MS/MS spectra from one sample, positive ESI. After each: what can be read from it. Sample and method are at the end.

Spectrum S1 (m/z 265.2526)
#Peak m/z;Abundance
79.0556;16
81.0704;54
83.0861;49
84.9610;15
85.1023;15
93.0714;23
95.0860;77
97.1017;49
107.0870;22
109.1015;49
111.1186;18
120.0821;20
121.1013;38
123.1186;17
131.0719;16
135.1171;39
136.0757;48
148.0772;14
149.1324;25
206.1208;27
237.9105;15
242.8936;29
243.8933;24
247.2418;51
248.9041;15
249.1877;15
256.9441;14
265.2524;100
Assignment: Tentative formulas, best first: C18H33O+ 0.92. If C18H33O+: peaks explained: 247.2418 C18H31+, 149.1324 C11H17+, 135.1171 C10H15+, 109.1015 C8H13+, 97.1017 C7H13+, 95.0860 C7H11+, 83.0861 C6H11+, 81.0704 C6H9+. Losses from the precursor: H2O to 247.2418. Retention time: 519 s.

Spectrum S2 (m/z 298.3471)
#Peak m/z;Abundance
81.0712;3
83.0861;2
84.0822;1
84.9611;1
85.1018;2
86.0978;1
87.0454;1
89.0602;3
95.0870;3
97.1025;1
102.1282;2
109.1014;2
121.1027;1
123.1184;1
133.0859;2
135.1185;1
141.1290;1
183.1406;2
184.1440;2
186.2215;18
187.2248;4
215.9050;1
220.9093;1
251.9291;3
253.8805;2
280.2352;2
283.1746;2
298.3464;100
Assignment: Composition C20H44N+; not identified further. This scan alone may not settle the call. Retention time: 468 s.

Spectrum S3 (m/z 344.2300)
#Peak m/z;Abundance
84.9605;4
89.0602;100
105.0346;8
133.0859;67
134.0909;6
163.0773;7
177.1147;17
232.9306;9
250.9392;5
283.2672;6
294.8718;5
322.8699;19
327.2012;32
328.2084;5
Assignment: Small ions: 133.0859 C6H13O3+, 89.0602 C4H9O2+. Retention time: 482 s.

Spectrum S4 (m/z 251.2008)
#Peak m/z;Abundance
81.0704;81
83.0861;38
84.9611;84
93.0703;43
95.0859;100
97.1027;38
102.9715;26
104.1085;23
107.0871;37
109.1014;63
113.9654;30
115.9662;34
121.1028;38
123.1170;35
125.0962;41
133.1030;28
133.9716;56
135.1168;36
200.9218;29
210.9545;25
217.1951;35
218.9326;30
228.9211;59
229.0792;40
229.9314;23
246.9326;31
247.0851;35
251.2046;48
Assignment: Small ions: 135.1168 C10H15+, 125.0962 C8H13O+, 123.1170 C9H15+, 109.1014 C8H13+, 95.0859 C7H11+, 93.0703 C7H9+, 83.0861 C6H11+, 81.0704 C6H9+. Retention time: 477 s.

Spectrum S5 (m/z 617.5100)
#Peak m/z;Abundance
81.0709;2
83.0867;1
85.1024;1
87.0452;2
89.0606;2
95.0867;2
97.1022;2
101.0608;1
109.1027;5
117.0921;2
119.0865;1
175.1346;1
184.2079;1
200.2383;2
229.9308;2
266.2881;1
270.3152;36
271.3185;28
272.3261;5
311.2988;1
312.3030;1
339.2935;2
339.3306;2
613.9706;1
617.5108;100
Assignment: Composition C37H70NaO5+; not identified further. This ion alone may not settle the call. Retention time: 460 s.

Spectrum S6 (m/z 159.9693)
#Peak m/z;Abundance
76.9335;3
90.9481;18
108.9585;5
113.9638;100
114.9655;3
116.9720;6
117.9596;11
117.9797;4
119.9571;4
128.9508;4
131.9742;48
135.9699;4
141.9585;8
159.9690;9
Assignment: Reads as inorganic or metal-containing ion. Confidence 0.80. Retention time: 471 s.

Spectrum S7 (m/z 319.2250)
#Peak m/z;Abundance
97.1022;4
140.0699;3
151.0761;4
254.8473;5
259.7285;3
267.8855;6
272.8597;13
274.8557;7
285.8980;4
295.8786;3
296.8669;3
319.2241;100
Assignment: Tentative composition C18H32NaO3+. This ion alone may not settle the call. Retention time: 501 s.

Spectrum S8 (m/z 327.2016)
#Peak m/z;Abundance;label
81.0709;9;C6H9+
89.0602;100;C4H9O2+
93.0714;7;
95.0865;19;C7H11+
97.1020;6;C7H13+
101.0622;5;
107.0866;12;C8H11+
109.1033;5;
113.8838;6;
121.1019;18;
133.0861;71;C6H13O3+
149.1336;11;C11H17+
163.9858;5;
177.1137;8;
216.0526;5;
219.2130;6;
226.8950;7;
236.8787;7;
264.8770;25;
276.8790;8;
281.0956;5;
281.9002;6;
282.8859;10;
304.9026;7;
318.8998;11;
Assignment: [M+H]+ of C14H30O8; best candidate, uncertain: heptaethylene glycol, OCCOCCOCCOCCOCCOCCOCCO. This scan alone may not settle the call. Confidence 0.52. Retention time: 520 s.
Candidates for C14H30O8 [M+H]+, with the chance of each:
- heptaethylene glycol, OCCOCCOCCOCCOCCOCCOCCO, p=0.52
- other, p=0.48

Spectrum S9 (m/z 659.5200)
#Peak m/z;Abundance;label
87.0453;1;
89.0610;1;
115.0769;2;
117.0929;1;
133.0870;1;
311.2943;6;C20H39O2+
312.3031;2;
321.2450;2;
659.5223;100;C39H72NaO6+ precursor
Assignment: Tentative composition C39H72NaO6+. Retention time: 452 s.

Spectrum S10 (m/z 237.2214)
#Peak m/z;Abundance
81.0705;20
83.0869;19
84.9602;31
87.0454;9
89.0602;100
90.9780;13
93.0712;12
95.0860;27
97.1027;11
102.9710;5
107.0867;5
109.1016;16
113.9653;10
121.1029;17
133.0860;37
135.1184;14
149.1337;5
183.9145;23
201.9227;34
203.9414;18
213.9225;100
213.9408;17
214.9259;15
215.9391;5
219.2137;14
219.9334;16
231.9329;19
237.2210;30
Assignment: Composition C16H29O+; not identified further. This ion alone may not settle the call. Some main peaks are unassigned, so the spectrum may be mixed. Retention time: 484 s.

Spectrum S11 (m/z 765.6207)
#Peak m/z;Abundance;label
109.1014;1;C8H13+
311.2938;1;C20H39O2+
467.3730;2;
481.3481;1;
493.3889;1;C28H54NaO5+
509.3804;1;C28H54NaO6+
577.5182;1;
765.6210;100;C44H86NaO8+ precursor
Assignment: [M+Na]+ of C44H86O8; probably CCCCCCCCCCCCCCCCCC(=O)OCCOCCOCCOCCOCCOC(=O)CCCCCCCCCCCCCCC or a near isomer. Likely class: Glycerolipids. This ion alone may not settle the call. Confidence 0.73. Retention time: 451 s.

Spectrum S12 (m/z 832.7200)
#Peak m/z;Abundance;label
200.2371;21;C13H30N+
311.2940;100;C20H39O2+
312.2973;23;
Assignment: Tentative composition C48H98NO9+. Confidence 0.52. Retention time: 452 s.

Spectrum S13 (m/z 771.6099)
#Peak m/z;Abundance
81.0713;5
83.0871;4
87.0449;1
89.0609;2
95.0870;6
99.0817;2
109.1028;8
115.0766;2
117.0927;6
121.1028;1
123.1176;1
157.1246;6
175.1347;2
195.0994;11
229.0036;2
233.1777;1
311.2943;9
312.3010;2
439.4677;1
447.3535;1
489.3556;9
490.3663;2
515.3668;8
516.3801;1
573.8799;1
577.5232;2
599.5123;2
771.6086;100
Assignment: Small ions: 123.1176 C9H15+, 87.0449 C4H7O2+. Retention time: 452 s.

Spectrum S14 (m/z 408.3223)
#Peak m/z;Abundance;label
81.0713;3;
83.0610;3;C4H7N2+
84.0819;2;C5H10N+
86.0978;2;
90.9779;1;
95.0608;29;C5H7N2+
98.9845;4;
112.0872;37;C5H10N3+
113.0362;2;
113.0722;2;
113.0916;2;
123.1182;2;
130.0665;2;
141.1277;3;C9H17O+
176.0733;2;
188.9274;3;
216.9229;2;
252.1750;8;
379.3011;2;
391.2976;7;C23H39N2O3+ (NH3 lost)
392.3028;2;
408.3217;100;C23H42N3O3+ precursor
Assignment: C23H42N3O3+; most likely C23H41N3O3 as [M+H]+. No structure assigned. This scan alone may not settle the call. Confidence 0.73. Retention time: 466 s.

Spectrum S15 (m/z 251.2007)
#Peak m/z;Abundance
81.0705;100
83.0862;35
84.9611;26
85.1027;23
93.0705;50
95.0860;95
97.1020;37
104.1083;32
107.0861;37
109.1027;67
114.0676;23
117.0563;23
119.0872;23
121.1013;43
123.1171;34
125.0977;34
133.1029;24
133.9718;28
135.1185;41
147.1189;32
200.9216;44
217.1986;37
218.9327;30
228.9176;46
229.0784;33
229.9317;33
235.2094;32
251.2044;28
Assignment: Composition C16H27O2+; not identified further. Some main peaks are unassigned, so the spectrum may be mixed. Retention time: 499 s.

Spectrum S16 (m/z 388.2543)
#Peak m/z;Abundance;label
84.9607;8;
89.0601;100;C4H9O2+ from *CCOCCO
123.8424;6;
133.0858;58;C6H13O3+ from *CCOCCOCCO
177.1145;9;
281.2721;7;
292.8368;11;
310.8504;28;
320.8351;12;
338.8415;16;
340.8257;38;
371.2336;22;
Assignment: Likely Octaethylene glycol, OCCOCCOCCOCCOCCOCCOCCOCCO (C16H34O9, [M+NH4]+). Confidence 0.77. Retention time: 480 s.
Candidates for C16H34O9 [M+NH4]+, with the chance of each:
- Octaethylene glycol, OCCOCCOCCOCCOCCOCCOCCOCCO, p=0.77
- other, p=0.23

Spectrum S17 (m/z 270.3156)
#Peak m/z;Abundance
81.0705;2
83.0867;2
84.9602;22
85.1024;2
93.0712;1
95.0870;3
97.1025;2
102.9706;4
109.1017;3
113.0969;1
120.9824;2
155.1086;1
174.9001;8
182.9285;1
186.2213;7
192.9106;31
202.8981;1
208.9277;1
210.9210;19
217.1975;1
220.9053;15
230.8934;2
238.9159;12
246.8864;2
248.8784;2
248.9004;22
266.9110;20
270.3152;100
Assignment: Tentative composition C18H40N+. This spectrum alone may not be enough to confirm it. Some main peaks are unassigned, so the spectrum may be mixed. Retention time: 486 s.

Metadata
Source: Homo sapiens
Mass spectrometer: Q Exactive
Preparation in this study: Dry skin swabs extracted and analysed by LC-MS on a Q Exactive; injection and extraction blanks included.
This injection: time: 18 days since placement; material: skin swab, left hip (dry swab); clinical group: post rupture
Dataset: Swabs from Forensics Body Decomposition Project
Keywords: Corpse, Swab, Decomposition
MassIVE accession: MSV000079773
